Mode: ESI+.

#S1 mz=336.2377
> (57.0701,144) [C4H9+]
> (60.0810,187)
> (73.0284,27)
> (87.0441,185) [C4H7O2+]
> (99.1168,19)
> (145.0648,64) [C10H9O+ (C6H25NO5 lost)]
> (151.0965,11)
> (155.0604,68)
> (171.1380,999) [C10H19O2+ (C6H15NO4 lost)]
> (191.0161,62)
> (233.1748,23)
> (319.0786,108)
Annotation: Tentatively 2-[2-(2-acetyloxyethoxy)ethoxy]ethyl 2-ethylhexanoate, CCCCC(CC)C(=O)OCCOCCOCCOC(C)=O or a related isomer (C16H30O6, [M+NH4]+). Observed at 479 s.
Candidates for C16H30O6 [M+NH4]+, with the chance of each: 2-[2-(2-acetyloxyethoxy)ethoxy]ethyl 2-ethylhexanoate, CCCCC(CC)C(=O)OCCOCCOCCOC(C)=O, p=41% | other, p=59%

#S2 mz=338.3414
> (55.0545,161) [C4H7+]
> (57.0701,279) [C4H9+]
> (67.0543,119) [C5H7+]
> (69.0700,414) [C5H9+]
> (71.0856,201) [C5H11+]
> (79.0542,50) [C6H7+]
> (81.0699,249) [C6H9+]
> (83.0855,427) [C6H11+]
> (85.1012,102) [C6H13+]
> (86.0600,57) [C4H8NO+]
> (93.0699,101) [C7H9+]
> (95.0855,269) [C7H11+]
> (97.0648,95) [C6H9O+]
> (97.1012,348) [C7H13+]
> (100.0757,114) [C5H10NO+]
> (107.0856,99) [C8H11+]
> (109.1012,151) [C8H13+]
> (111.0804,91) [C7H11O+]
> (111.1168,160) [C8H15+]
> (114.0914,130) [C6H12NO+]
> (121.1012,135) [C9H13+]
> (123.1168,87) [C9H15+]
> (125.0961,69) [C8H13O+]
> (125.1326,60) [C9H17+]
> (128.1070,90) [C7H14NO+]
> (135.1168,151) [C10H15+]
> (137.1325,46) [C10H17+]
> (139.1118,57) [C9H15O+ (C13H29N lost)]
> (142.1225,56) [C8H16NO+ (C14H28 lost)]
> (149.1325,110) [C11H17+ (C11H27NO lost)]
> (163.1481,75) [C12H19+ (C10H25NO lost)]
> (171.1379,214)
> (177.1638,42) [C13H21+ (C9H23NO lost)]
> (303.3044,226) [C22H39+ (H2O + NH3 lost)]
> (321.3150,345) [C22H41O+ (NH3 lost)]
> (338.3416,999) [precursor]
Annotation: Likely formula C22H43NO ([M+H]+, ion C22H44NO+). Observed at 494 s.

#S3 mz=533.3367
> (57.0701,86) [C4H9+]
> (58.0416,16)
> (71.0856,78) [C5H11+]
> (73.0285,77) [C3H5O2+]
> (73.0648,49) [C4H9O+]
> (80.0544,46)
> (83.0856,14)
> (85.1012,58) [C6H13+]
> (87.0441,71) [C4H7O2+]
> (89.0597,447) [C4H9O2+]
> (97.1012,18)
> (98.9842,999) [H4O4P+]
> (102.0676,41)
> (107.0703,11)
> (116.9947,28)
> (117.0910,35)
> (124.0807,31)
> (131.0107,15)
> (131.0705,16)
> (133.0860,263) [C6H13O3+]
> (146.0938,20)
> (155.0468,174) [C4H12O4P+]
> (155.0990,27)
> (164.1045,12)
> (175.0963,11)
> (177.1122,136) [C8H17O4+]
> (199.1254,38)
> (211.1095,152) [C8H20O4P+]
> (221.1384,61) [C10H21O5+]
> (243.1516,17)
> (267.1719,67) [C12H28O4P+]
> (283.1746,11)
Annotation: Tentative composition C24H55O8P2+. Observed at 485 s.

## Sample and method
Mass spectrometer: Q Exactive HF
Sample metadata: run type: pooled QC; method: reverse phase, positive mode, data dependent acquisition, Q Exactive HF
Data set: Komagataella phaffii metabolites RP MeOH
Repository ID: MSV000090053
